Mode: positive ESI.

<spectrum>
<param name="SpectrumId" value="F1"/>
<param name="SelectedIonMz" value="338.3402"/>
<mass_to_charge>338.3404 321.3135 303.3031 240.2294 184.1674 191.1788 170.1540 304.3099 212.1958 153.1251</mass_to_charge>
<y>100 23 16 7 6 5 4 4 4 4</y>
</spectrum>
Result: Likely the lipid FA 22:1 amide (C22H43NO, [M+H]+). (p = 0.88). RT 7.8 min.
Annotated peaks: 338.3404: precursor; 321.3135: C22H41O+; 303.3031: C22H39+; 170.1540: C10H20NO+

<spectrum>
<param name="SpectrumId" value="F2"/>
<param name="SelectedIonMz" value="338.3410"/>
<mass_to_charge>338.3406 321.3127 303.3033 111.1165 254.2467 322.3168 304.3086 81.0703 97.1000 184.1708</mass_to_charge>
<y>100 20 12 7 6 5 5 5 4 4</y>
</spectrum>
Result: A weak lead: FA 22:1 amide, C22H43NO, [M+H]+. (p = 0.62). RT 7.8 min.
Annotated peaks: 338.3406: precursor; 321.3127: C22H41O+; 303.3033: C22H39+; 254.2467: C16H32NO+; 111.1165: C8H15+; 97.1000: C7H13+; 81.0703: C6H9+

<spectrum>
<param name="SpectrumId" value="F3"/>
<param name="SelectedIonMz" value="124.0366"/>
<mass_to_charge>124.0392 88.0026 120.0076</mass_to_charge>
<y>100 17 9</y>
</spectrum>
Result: Tentative composition C4H7NNaO2+. This scan alone may not settle the call. RT 7.9 min.

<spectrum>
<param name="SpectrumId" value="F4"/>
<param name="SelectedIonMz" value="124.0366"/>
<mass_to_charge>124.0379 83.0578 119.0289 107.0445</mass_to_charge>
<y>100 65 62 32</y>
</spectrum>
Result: Tentative composition C4H7NNaO2+. This scan alone may not settle the call. RT 7.9 min.

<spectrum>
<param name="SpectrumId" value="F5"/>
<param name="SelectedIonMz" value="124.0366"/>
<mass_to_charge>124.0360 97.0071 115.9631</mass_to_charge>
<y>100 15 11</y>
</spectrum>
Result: Tentative composition C4H7NNaO2+. This scan alone may not settle the call. RT 8.0 min.

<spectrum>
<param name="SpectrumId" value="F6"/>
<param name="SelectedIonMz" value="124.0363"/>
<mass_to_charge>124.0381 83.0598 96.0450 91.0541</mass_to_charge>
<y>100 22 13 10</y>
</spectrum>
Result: Tentative composition C4H7NNaO2+. This scan alone may not settle the call. RT 8.0 min.

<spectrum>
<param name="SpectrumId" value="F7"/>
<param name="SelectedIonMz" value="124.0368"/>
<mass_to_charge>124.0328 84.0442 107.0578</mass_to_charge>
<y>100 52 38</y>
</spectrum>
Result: Tentative composition C4H7NNaO2+. (p = 0.55). RT 8.3 min.
Annotated peaks: 84.0442: C4H6NO+

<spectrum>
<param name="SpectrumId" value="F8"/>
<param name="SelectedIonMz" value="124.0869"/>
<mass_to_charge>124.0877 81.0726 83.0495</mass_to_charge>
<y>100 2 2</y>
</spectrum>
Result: Tentative composition C6H10N3+. This scan alone may not settle the call. RT 8.4 min.

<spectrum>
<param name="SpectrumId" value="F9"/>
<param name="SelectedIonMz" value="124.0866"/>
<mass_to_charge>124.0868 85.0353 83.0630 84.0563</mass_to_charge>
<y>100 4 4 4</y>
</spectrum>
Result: Composition C6H10N3+; not identified further. RT 8.4 min.

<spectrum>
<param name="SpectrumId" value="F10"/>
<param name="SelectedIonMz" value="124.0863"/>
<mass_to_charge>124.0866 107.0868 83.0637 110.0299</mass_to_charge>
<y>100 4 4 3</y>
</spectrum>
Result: Tentative composition C6H10N3+. RT 8.6 min.

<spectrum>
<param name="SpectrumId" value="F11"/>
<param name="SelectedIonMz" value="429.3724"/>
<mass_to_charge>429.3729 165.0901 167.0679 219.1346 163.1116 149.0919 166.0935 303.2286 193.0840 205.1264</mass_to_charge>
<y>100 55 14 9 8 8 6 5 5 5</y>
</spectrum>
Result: Tentative composition C29H49O2+. (p = 0.81). RT 8.8 min.
Annotated peaks: 429.3729: precursor; 165.0901: C10H13O2+; 163.1116: C11H15O+

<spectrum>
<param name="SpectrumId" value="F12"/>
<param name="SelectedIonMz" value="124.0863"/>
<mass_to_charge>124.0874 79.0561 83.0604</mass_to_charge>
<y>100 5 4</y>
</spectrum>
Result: Composition C6H10N3+; not identified further. This scan alone may not settle the call. RT 9.0 min.

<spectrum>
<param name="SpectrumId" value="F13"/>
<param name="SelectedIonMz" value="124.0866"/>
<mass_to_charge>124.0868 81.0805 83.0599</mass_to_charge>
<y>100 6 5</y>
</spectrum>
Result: Composition C6H10N3+; not identified further. This scan alone may not settle the call. RT 9.0 min.

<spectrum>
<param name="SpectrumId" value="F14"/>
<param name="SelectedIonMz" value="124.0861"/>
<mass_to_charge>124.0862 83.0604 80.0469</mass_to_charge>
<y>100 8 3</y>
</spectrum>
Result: Composition C6H10N3+; not identified further. This scan alone may not settle the call. (p = 0.97). RT 9.2 min.
Annotated peaks: 124.0862: precursor; 83.0604: C4H7N2+

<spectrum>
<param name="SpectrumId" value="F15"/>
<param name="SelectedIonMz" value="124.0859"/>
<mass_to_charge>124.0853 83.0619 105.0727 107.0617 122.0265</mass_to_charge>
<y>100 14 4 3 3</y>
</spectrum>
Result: Composition C6H10N3+; not identified further. This scan alone may not settle the call. RT 9.3 min.

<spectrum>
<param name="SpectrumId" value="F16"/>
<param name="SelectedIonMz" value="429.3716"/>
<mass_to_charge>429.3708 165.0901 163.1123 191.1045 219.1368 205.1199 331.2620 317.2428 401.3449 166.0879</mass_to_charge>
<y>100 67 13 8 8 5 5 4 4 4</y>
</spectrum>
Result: C29H49O2+; most likely C29H48O2 as [M+H]+. No structure assigned. (p = 0.71). RT 9.3 min.
Annotated peaks: 429.3708: precursor; 331.2620: C22H35O2+; 219.1368: C14H19O2+; 165.0901: C10H13O2+; 163.1123: C11H15O+
Chance of each structure for C29H48O2 [M+H]+: Cc1c(C)c2c(c(C)c1O)CCC(C)(C=CCC(C)CCCC(C)CCCC(C)C)O2 30%; none of these 70%

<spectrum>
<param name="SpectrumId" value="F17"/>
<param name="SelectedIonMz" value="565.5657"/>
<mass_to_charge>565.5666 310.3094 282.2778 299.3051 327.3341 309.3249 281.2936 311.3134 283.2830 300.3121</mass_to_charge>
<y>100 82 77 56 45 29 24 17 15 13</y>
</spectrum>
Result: [M+H]+ of C36H72N2O2; probably N-[2-(hexadecanoylamino)ethyl]octadecanamide, CCCCCCCCCCCCCCCCCC(=O)NCCNC(=O)CCCCCCCCCCCCCCC or a near isomer. (p = 0.72). RT 9.5 min.
Annotated peaks: 565.5666: precursor; 327.3341: C20H43N2O+; 310.3094: C20H40NO+; 309.3249: C20H41N2+; 299.3051: C18H39N2O+; 282.2778: C18H36NO+; 281.2936: C18H37N2+
Chance of each structure for C36H72N2O2 [M+H]+: N-[2-(hexadecanoylamino)ethyl]octadecanamide, CCCCCCCCCCCCCCCCCC(=O)NCCNC(=O)CCCCCCCCCCCCCCC 72%; none of these 28%

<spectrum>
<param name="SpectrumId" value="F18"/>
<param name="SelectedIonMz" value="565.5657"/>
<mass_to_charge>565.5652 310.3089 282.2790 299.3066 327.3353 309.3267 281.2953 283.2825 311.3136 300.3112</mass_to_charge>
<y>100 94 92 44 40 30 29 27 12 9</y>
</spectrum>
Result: [M+H]+ of C36H72N2O2; probably N-[2-(hexadecanoylamino)ethyl]octadecanamide, CCCCCCCCCCCCCCCCCC(=O)NCCNC(=O)CCCCCCCCCCCCCCC or a near isomer. (p = 0.72). RT 9.5 min.
Annotated peaks: 565.5652: precursor; 327.3353: C20H43N2O+; 310.3089: C20H40NO+; 309.3267: C20H41N2+; 299.3066: C18H39N2O+; 282.2790: C18H36NO+; 281.2953: C18H37N2+
Chance of each structure for C36H72N2O2 [M+H]+: N-[2-(hexadecanoylamino)ethyl]octadecanamide, CCCCCCCCCCCCCCCCCC(=O)NCCNC(=O)CCCCCCCCCCCCCCC 72%; none of these 28%

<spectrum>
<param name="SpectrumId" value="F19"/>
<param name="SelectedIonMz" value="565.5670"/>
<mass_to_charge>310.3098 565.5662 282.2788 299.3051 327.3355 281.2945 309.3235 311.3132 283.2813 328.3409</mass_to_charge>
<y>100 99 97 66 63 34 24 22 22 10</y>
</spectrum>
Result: [M+H]+ of C36H72N2O2; probably N-[2-(hexadecanoylamino)ethyl]octadecanamide, CCCCCCCCCCCCCCCCCC(=O)NCCNC(=O)CCCCCCCCCCCCCCC or a near isomer. Class: Fatty Acyls. (p = 0.73). RT 9.6 min.
Annotated peaks: 565.5662: precursor; 327.3355: C20H43N2O+; 310.3098: C20H40NO+; 309.3235: C20H41N2+; 299.3051: C18H39N2O+; 282.2788: C18H36NO+; 281.2945: C18H37N2+
Chance of each structure for C36H72N2O2 [M+H]+: N-[2-(hexadecanoylamino)ethyl]octadecanamide, CCCCCCCCCCCCCCCCCC(=O)NCCNC(=O)CCCCCCCCCCCCCCC 73%; none of these 27%

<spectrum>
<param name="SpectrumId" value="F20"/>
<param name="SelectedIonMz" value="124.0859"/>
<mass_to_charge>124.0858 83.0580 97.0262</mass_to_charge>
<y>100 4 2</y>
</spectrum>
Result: Composition C6H10N3+; not identified further. This scan alone may not settle the call. RT 9.6 min.

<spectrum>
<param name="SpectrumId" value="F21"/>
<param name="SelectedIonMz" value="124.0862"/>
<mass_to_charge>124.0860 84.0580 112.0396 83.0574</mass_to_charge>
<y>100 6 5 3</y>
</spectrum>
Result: Composition C6H10N3+; not identified further. RT 9.6 min.

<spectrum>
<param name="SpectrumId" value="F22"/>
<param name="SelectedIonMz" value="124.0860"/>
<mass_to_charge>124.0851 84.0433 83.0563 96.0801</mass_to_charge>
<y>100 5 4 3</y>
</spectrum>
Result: Tentative composition C6H10N3+. RT 9.6 min.

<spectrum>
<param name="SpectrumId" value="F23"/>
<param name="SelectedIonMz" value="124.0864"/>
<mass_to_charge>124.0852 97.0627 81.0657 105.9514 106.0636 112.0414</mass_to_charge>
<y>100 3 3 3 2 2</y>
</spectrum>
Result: C6H10N3+; most likely C6H9N3 as [M+H]+. No structure assigned. RT 9.6 min.

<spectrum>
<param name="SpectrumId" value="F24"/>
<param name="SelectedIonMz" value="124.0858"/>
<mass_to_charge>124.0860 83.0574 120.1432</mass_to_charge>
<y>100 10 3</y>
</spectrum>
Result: Composition C6H10N3+; not identified further. This scan alone may not settle the call. RT 9.6 min.

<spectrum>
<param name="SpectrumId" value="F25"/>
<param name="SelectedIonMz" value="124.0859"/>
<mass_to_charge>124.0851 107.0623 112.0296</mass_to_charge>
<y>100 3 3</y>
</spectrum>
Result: Composition C6H10N3+; not identified further. This scan alone may not settle the call. RT 9.7 min.

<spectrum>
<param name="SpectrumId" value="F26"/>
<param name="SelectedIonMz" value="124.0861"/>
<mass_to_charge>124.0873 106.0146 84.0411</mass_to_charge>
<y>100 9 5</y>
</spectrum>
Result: Composition C6H10N3+; not identified further. This scan alone may not settle the call. RT 9.7 min.

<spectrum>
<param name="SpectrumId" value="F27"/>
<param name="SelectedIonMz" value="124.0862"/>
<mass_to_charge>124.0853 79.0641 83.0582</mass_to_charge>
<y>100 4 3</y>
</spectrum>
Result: Composition C6H10N3+; not identified further. This scan alone may not settle the call. RT 9.7 min.

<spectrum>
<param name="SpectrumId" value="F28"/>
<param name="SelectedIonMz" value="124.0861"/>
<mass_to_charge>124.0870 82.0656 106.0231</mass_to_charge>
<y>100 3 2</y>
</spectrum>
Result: [M+H]+ of C6H9N3; best candidate, uncertain: 2-amino-4,6-dimethylpyrimidine, Cc1cc(C)nc(N)n1. This scan alone may not settle the call. (p = 0.53). RT 9.7 min.
Annotated peaks: 124.0870: precursor; 82.0656: C5H8N+
Chance of each structure for C6H9N3 [M+H]+: 2-amino-4,6-dimethylpyrimidine, Cc1cc(C)nc(N)n1 53%; 2,5-dimethylpyrimidin-4-amine, Cc1ncc(C)c(N)n1 3%; none of these 44%

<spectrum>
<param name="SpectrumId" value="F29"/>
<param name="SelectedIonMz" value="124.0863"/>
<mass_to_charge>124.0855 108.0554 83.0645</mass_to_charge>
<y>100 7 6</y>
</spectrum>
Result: C6H10N3+; most likely C6H9N3 as [M+H]+. No structure assigned. This scan alone may not settle the call. (p = 0.91). RT 9.7 min.
Annotated peaks: 124.0855: precursor; 108.0554: C5H6N3+
Chance of each structure for C6H9N3 [M+H]+: 2-amino-4,6-dimethylpyrimidine, Cc1cc(C)nc(N)n1 45%; 2,5-dimethylpyrimidin-4-amine, Cc1ncc(C)c(N)n1 6%; 5-methyl-6-methylidene-1H-pyrimidin-2-amine, C=C1NC(N)=NC=C1C 4%; none of these 45%

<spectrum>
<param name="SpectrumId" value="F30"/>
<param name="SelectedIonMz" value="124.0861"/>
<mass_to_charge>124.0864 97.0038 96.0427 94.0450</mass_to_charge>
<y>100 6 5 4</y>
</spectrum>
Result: Tentative composition C6H10N3+. RT 9.7 min.

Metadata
Species: Homo sapiens
Acquired on: maXis
Extract: methanol-water (1:1)
Material: feces
Clinical group: healthy
Method: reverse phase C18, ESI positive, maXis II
Project: twin study
Accession: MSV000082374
